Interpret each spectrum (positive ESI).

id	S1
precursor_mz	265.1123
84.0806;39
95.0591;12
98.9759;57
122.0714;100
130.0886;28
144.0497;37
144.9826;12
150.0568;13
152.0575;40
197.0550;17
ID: Best ion formula, uncertain: C12H17N4OS+. Observed at 0.2 min.

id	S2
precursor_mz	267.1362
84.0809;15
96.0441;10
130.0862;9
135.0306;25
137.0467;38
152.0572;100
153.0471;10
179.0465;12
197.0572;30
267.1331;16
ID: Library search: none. No formula scored well. Small ions: 84.0809 C5H10N+. Observed at 0.4 min.

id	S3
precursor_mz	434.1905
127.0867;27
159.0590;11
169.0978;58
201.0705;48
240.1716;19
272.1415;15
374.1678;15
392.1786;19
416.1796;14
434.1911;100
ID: Likely formula C17H31N5O4S2 ([M+H]+, ion C17H32N5O4S2+). Estimated probability 0.82. Observed at 0.4 min.
Assigned peaks: 434.1911 precursor | 416.1796 C17H30N5O3S2+ loss of H2O | 392.1786 C15H30N5O3S2+ loss of C2H2O | 374.1678 C15H28N5O2S2+ loss of C2H4O2 | 240.1716 C12H22N3O2+ loss of C5H10N2O2S2 | 169.0978 C8H13N2O2+ | 159.0590 C6H11N2OS+ | 127.0867 C6H11N2O+

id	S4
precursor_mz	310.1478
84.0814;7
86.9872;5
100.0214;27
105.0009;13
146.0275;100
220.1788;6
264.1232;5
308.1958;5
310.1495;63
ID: Likely formula C16H23NO3S ([M+H]+, ion C16H24NO3S+). A better scan would help confirm this. Estimated probability 0.91. Observed at 2.4 min.
Structure candidates for C16H23NO3S [M+H]+, most likely first: CCC(C)(C)c1ccc(OCC2NC(C(=O)O)CS2)cc1: 0.15 | Cc1ccc(C(C)(C)C)c(OCC2NC(C(=O)O)CS2)c1: 0.04 | something else: 0.81
Assigned peaks: 310.1495 precursor | 146.0275 C5H8NO2S+ loss of C11H16O | 105.0009 C3H5O2S+ | 100.0214 C4H6NS+ | 84.0814 C5H10N+

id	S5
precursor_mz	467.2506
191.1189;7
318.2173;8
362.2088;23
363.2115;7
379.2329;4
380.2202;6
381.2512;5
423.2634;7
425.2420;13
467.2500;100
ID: Best ion formula, uncertain: C22H35N4O7+. Estimated probability 0.58. Observed at 2.5 min.
Structure candidates for C22H34N4O7 [M+H]+, most likely first: CC(=O)NC(CCCCN=c1ccn(CCCCC(NC(C)=O)C(=O)O)c(C)c1O)C(=O)O: 0.23 | something else: 0.77
Assigned peaks: 467.2500 precursor | 381.2512 C19H33N4O4+ loss of C3H2O3 | 380.2202 C19H30N3O5+ loss of C3H5NO2 | 362.2088 C19H28N3O4+ loss of C3H7NO3 | 191.1189 C11H15N2O+

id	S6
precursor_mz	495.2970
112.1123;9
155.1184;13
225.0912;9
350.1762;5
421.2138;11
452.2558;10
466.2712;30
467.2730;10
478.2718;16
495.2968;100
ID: Likely formula C28H38N4O4 ([M+H]+, ion C28H39N4O4+). Class: Macrolactams. Estimated probability 0.77. Observed at 2.8 min.
Structure candidates for C28H38N4O4 [M+H]+, most likely first: O=C1CC2NCCCNCCCCN(CCCN1)C(=O)CCc1ccc(O)c(c1)Oc1ccc2cc1 (in silico): 0.17 | something else: 0.83
Assigned peaks: 495.2968 precursor | 478.2718 C28H36N3O4+ loss of NH3 | 466.2712 C27H36N3O4+ loss of CH3N | 452.2558 C26H34N3O4+ loss of C2H5N | 421.2138 C25H29N2O4+ loss of C3H10N2 | 350.1762 C22H24NO3+ loss of C6H15N3O | 225.0912 C15H13O2+ | 155.1184 C8H15N2O+ | 112.1123 C7H14N+

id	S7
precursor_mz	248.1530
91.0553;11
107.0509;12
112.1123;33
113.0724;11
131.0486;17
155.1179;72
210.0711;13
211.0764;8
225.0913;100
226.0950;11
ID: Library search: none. No formula scored well. Small ions: 112.1123 C7H14N+. Observed at 2.9 min.

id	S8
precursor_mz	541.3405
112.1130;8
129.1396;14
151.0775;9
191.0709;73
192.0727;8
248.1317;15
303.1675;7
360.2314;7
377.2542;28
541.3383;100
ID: Likely formula C30H44N4O5 ([M+H]+, ion C30H45N4O5+). Estimated probability 0.87. Observed at 2.9 min.
Assigned peaks: 541.3383 precursor | 303.1675 C12H23N4O5+ | 248.1317 C17H16N2+• | 191.0709 C11H11O3+ | 129.1396 C7H17N2+ | 112.1130 C7H14N+

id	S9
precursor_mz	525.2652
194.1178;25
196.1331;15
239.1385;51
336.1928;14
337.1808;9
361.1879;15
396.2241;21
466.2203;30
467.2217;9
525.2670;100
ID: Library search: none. No formula scored well. Precursor loses C5H7NO3 to 396.2241. Observed at 3.5 min.

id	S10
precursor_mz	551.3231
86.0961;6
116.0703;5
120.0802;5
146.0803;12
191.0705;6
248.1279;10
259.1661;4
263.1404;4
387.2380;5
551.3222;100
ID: Likely formula C31H42N4O5 ([M+H]+, ion C31H43N4O5+). A better scan would help confirm this. Estimated probability 0.75. Observed at 3.5 min.
Structure candidates for C31H42N4O5 [M+H]+, most likely first: COc1ccc(C=CC(=O)N2CCCCN(C=O)CCCNC(c3ccccc3)CC(=O)NCCC2)cc1OC (in silico): 0.12 | something else: 0.88
Assigned peaks: 551.3222 precursor | 263.1404 C14H19N2O3+ | 259.1661 C12H23N2O4+ | 248.1279 C12H16N4O2+• | 191.0705 C11H11O3+ | 120.0802 C8H10N+ | 116.0703 C5H10NO2+ | 86.0961 C5H12N+

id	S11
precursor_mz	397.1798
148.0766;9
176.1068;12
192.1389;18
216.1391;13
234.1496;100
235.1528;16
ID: Best ion formula, uncertain: C19H29N2O5S+. Estimated probability 0.56. Observed at 3.7 min.
Assigned peaks: 234.1496 C14H20NO2+ loss of C5H9NO3S | 216.1391 C14H18NO+ loss of C5H11NO4S | 192.1389 C12H18NO+ | 176.1068 C11H14NO+ | 148.0766 C9H10NO+

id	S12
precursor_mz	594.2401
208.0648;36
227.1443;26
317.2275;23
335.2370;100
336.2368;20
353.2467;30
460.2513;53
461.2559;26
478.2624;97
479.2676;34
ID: Likely formula C26H43NO10S2 ([M+H]+, ion C26H44NO10S2+). Estimated probability 0.86. Observed at 3.8 min.
Structure candidates for C26H43NO10S2 [M+H]+, most likely first: CC(CCC(=O)NCCS(=O)(=O)O)C1CCC2C3C(=O)CC4CC(OS(=O)(=O)O)CCC4(C)C3CC(O)C12C (in silico): 0.04 | CC(CCC(=O)NCCS(=O)(=O)O)C1CCC2C3C(OS(=O)(=O)O)CC4CC(=O)CCC4(C)C3CC(O)C12C (in silico): 0.03 | CC(CCC(=O)NCCS(=O)(=O)O)C1CCC2C3C(O)CC4CC(=O)CCC4(C)C3CC(OS(=O)(=O)O)C12C (in silico): 0.03 | something else: 0.90
Assigned peaks: 460.2513 C23H40O7S+• | 336.2368 C20H34NOS+ | 335.2370 C24H31O+ | 317.2275 C24H29+ | 227.1443 C16H19O+ | 208.0648 C7H14NO4S+

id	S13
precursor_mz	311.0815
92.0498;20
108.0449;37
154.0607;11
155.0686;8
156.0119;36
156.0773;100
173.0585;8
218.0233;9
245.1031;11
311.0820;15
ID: Likely Sulfadimethoxine, COc1cc(NS(=O)(=O)c2ccc(N)cc2)nc(OC)n1 (C12H14N4O4S, [M+H]+). Class: Benzene and substituted derivatives. Estimated probability 0.79. Observed at 3.9 min.
Structure candidates for C12H14N4O4S [M+H]+, most likely first: Sulfadimethoxine, COc1cc(NS(=O)(=O)c2ccc(N)cc2)nc(OC)n1: 0.79 | sulphamoprine, COc1cc(OC)nc(NS(=O)(=O)c2ccc(N)cc2)n1: 0.09 | Sulfadoxine, COc1ncnc(NS(=O)(=O)c2ccc(N)cc2)c1OC: 0.05 | something else: 0.07
Assigned peaks: 311.0820 precursor | 218.0233 C6H8N3O4S+ loss of C6H7N | 156.0773 C6H10N3O2+ loss of C6H5NO2S | 156.0119 C6H6NO2S+ loss of C6H9N3O2 | 154.0607 C6H8N3O2+ loss of C6H7NO2S | 108.0449 C6H6NO+ | 92.0498 C6H6N+

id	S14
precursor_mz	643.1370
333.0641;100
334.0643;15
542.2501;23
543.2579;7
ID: Best ion formula, uncertain: C24H28N8NaO8S2+. A better scan would help confirm this. Estimated probability 0.78. Observed at 3.9 min.

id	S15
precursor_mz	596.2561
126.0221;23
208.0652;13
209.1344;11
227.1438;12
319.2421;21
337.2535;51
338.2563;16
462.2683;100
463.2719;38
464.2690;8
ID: Composition C26H46NO10S2+; not identified further. Observed at 3.9 min.

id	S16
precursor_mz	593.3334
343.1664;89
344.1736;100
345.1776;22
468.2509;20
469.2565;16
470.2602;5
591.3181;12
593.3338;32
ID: Likely formula C33H44N4O6 ([M+H]+, ion C33H45N4O6+). Estimated probability 0.88. Observed at 4.1 min.
Structure candidates for C33H44N4O6 [M+H]+, most likely first: CCC1=C(C)C(=O)NC1CC1=NC(=Cc2[nH]c(CC3NC(=O)C(CC)C3C)c(C)c2CCC(=O)O)C(CCC(=O)O)=C1C (in silico): 0.12 | CCC=C(C)C(Cc1[nH]c(C=C2N=C(CC3NC(=O)C(C)=C3CC)C(C)=C2CCC(=O)O)c(CCC(=O)O)c1C)NC=O: 0.04 | something else: 0.84
Assigned peaks: 593.3338 precursor | 468.2509 C26H34N3O5+ loss of C7H11NO | 344.1736 C19H24N2O4+• | 343.1664 C19H23N2O4+

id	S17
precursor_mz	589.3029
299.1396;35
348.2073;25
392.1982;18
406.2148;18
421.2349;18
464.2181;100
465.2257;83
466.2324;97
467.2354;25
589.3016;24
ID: Likely formula C33H40N4O6 ([M+H]+, ion C33H41N4O6+). Estimated probability 0.87. Observed at 4.7 min.
Structure candidates for C33H40N4O6 [M+H]+, most likely first: CC=C1C(=CC2=NC(=Cc3[nH]c(CC4NC(=O)C(CC)=C4C)c(C)c3CCC(=O)O)C(CCC(=O)O)=C2C)NC(=O)C1C (in silico): 0.13 | something else: 0.87
Assigned peaks: 589.3016 precursor | 465.2257 C26H31N3O5+• | 464.2181 C26H30N3O5+ loss of C7H11NO | 421.2349 C22H33N2O6+ loss of C11H8N2 | 406.2148 C24H28N3O3+ loss of C9H13NO3 | 392.1982 C23H26N3O3+ loss of C10H15NO3 | 348.2073 C22H26N3O+ | 299.1396 C17H19N2O3+

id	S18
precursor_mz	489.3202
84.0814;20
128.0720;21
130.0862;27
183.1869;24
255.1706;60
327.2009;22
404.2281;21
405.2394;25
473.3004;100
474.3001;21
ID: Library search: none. No formula scored well. Small ions: 84.0814 C5H10N+. Observed at 4.9 min.

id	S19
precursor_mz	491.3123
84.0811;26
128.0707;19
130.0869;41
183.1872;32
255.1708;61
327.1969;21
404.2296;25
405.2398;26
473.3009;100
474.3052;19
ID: Best ion formula, uncertain: C27H43N2O6+. Estimated probability 0.77. Observed at 4.9 min.
Assigned peaks: 473.3009 C27H41N2O5+ loss of H2O | 405.2398 C22H33N2O5+ loss of C5H10O | 327.1969 C21H27O3+ loss of C6H16N2O3 | 255.1708 C13H23N2O3+ | 130.0869 C6H12NO2+ | 128.0707 C6H10NO2+ | 84.0811 C5H10N+

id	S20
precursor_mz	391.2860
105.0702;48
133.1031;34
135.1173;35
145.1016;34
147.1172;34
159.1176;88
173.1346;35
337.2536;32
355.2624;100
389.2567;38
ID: Likely formula C24H38O4 ([M+H]+, ion C24H39O4+). Class: Steroids and steroid derivatives. Estimated probability 0.80. Observed at 5.0 min.
Structure candidates for C24H38O4 [M+H]+, most likely first: 3beta,7beta-Dihydroxychol-5-en-24-oic Acid, CC(CCC(=O)O)C1CCC2C3C(O)C=C4CC(O)CCC4(C)C3CCC12C: 0.06 | CC(CCC(=O)O)C1CCC2C3CC(=O)C4CC(O)CCC4(C)C3CCC12C: 0.06 | something else: 0.88
Assigned peaks: 337.2536 C24H33O+ loss of 3 H2O | 159.1176 C12H15+ | 147.1172 C11H15+ | 145.1016 C11H13+ | 135.1173 C10H15+ | 105.0702 C8H9+

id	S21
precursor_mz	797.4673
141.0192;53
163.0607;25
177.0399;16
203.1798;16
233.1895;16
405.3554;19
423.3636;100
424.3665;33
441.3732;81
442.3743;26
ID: Tentatively Soyasaponin III, CC1(C)CC(O)C2(C)CCC3(C)C(=CCC4C5(C)CCC(OC6OC(C(=O)O)C(O)C(O)C6OC6OC(CO)C(O)C(O)C6O)C(C)(CO)C5CCC43C)C2C1 or a related isomer (C42H68O14, [M+H]+). Estimated probability 0.68. Observed at 5.4 min.
Structure candidates for C42H68O14 [M+H]+, most likely first: Soyasaponin III, CC1(C)CC(O)C2(C)CCC3(C)C(=CCC4C5(C)CCC(OC6OC(C(=O)O)C(O)C(O)C6OC6OC(CO)C(O)C(O)C6O)C(C)(CO)C5CCC43C)C2C1: 0.68 | CC1(C)CC2C3=CCC4C5(C)CCC(OC6OC(C(=O)O)C(O)C(O)C6OC6OC(CO)C(O)C(O)C6O)C(C)(CO)C5CCC4(C)C3(C)CCC2(C)CC1O: 0.07 | something else: 0.25
Assigned peaks: 441.3732 C30H49O2+ | 423.3636 C30H47O+ | 203.1798 C15H23+ | 177.0399 C6H9O6+ | 163.0607 C6H11O5+ | 141.0192 C6H5O4+

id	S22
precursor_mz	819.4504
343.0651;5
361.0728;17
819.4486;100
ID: Tentatively Soyasaponin III, CC1(C)CC(O)C2(C)CCC3(C)C(=CCC4C5(C)CCC(OC6OC(C(=O)O)C(O)C(O)C6OC6OC(CO)C(O)C(O)C6O)C(C)(CO)C5CCC43C)C2C1 or a related isomer (C42H68O14, [M+Na]+). A better scan would help confirm this. Estimated probability 0.51. Observed at 5.4 min.
Structure candidates for C42H68O14 [M+Na]+, most likely first: Soyasaponin III, CC1(C)CC(O)C2(C)CCC3(C)C(=CCC4C5(C)CCC(OC6OC(C(=O)O)C(O)C(O)C6OC6OC(CO)C(O)C(O)C6O)C(C)(CO)C5CCC43C)C2C1: 0.34 | CC1(C)CC2C3=CCC4C5(C)CCC(OC6OC(C(=O)O)C(O)C(O)C6OC6OC(CO)C(O)C(O)C6O)C(C)(CO)C5CCC4(C)C3(C)CCC2(C)CC1O: 0.08 | CC1(C)CCC2(CO)C(O)CC3(C)C(=CCC4C5(C)CCC(OC6OC(C(=O)O)C(O)C(O)C6OC6OC(CO)C(O)C(O)C6O)C(C)(C)C5CCC43C)C2C1: 0.04 | CC1(C)CCC2(C(=O)O)CCC3(C)C(CCC4C5(C)CCCC(C)(OC6OC(C(=O)O)C(O)C(O)C6OC6OC(CO)C(O)C(O)C6O)C5CCC43C)C2(C)C1: 0.03 | something else: 0.51
Assigned peaks: 819.4486 precursor | 361.0728 C21H13O6+ | 343.0651 C12H16NaO10+

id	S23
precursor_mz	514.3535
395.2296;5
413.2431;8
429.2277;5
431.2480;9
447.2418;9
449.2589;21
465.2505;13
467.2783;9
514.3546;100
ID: Best ion formula, uncertain: C31H48NO5+. This ion alone may not settle the call. Observed at 5.5 min.

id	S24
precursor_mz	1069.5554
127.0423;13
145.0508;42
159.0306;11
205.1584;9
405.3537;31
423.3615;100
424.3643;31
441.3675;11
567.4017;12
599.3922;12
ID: Best ion formula, uncertain: C54H85O21+. This ion alone may not settle the call. Observed at 5.6 min.

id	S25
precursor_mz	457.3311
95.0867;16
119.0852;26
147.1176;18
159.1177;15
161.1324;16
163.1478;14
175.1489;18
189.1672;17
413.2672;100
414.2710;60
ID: Best ion formula, uncertain: C29H45O4+. This spectrum alone may not be enough to confirm it. Observed at 5.7 min.

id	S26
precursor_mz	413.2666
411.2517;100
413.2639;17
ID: Best ion formula, uncertain: C24H38NaO4+. A better scan would help confirm this. Observed at 5.8 min.

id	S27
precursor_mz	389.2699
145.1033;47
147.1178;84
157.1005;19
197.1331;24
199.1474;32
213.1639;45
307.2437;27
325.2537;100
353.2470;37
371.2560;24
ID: [M+H]+ of C24H36O4; best candidate, uncertain: 3,12-Diketocholanic acid, CC(CCC(=O)O)C1CCC2C3CCC4CC(=O)CCC4(C)C3CC(=O)C12C. Estimated probability 0.67. Observed at 5.8 min.
Structure candidates for C24H36O4 [M+H]+, most likely first: 3,12-Diketocholanic acid, CC(CCC(=O)O)C1CCC2C3CCC4CC(=O)CCC4(C)C3CC(=O)C12C: 0.67 | 7,12-Dioxo-5beta-cholan-24-oic acid, CC(CCC(=O)O)C1CCC2C3C(=O)CC4CCCCC4(C)C3CC(=O)C12C: 0.03 | something else: 0.30
Assigned peaks: 325.2537 C23H33O+ loss of CH2O2 + H2O | 307.2437 C23H31+ loss of CH6O4 | 213.1639 C16H21+ loss of C8H16O4 | 197.1331 C15H17+ loss of C9H20O4 | 147.1178 C11H15+

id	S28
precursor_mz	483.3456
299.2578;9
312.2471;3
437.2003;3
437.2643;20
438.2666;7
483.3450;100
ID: Composition C29H48NaO4+; not identified further. This ion alone may not settle the call. Observed at 6.0 min.

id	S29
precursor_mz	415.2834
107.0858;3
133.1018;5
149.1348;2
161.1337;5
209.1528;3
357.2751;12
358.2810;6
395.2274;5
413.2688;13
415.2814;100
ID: Composition C24H40NaO4+; not identified further. A better scan would help confirm this. Observed at 6.0 min.

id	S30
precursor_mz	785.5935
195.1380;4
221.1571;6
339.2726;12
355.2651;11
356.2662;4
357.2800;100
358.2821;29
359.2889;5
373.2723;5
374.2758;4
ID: Composition C48H81O8+; not identified further. A better scan would help confirm this. Estimated probability 0.97. Observed at 6.1 min.
Structure candidates for C24H40O4 [2M+H]+, most likely first: Deoxycholic acid, CC(CCC(=O)O)C1CCC2C3CCC4CC(O)CCC4(C)C3CC(O)C12C: 0.30 | something else: 0.70
Assigned peaks: 357.2800 C24H37O2+ | 355.2651 C24H35O2+ | 195.1380 C12H19O2+

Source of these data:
Source: Mus musculus
Acquired on: maXis
Material: fecal pellet
Genotype: ChAT-Cre
Time: post-injection day 5
Method: C18 UHPLC maXis positive
Extract: 50% methanol
Latitude and longitude as deposited: 34.15 N, 118.14 W
Treatment: DREADD stimulation
Data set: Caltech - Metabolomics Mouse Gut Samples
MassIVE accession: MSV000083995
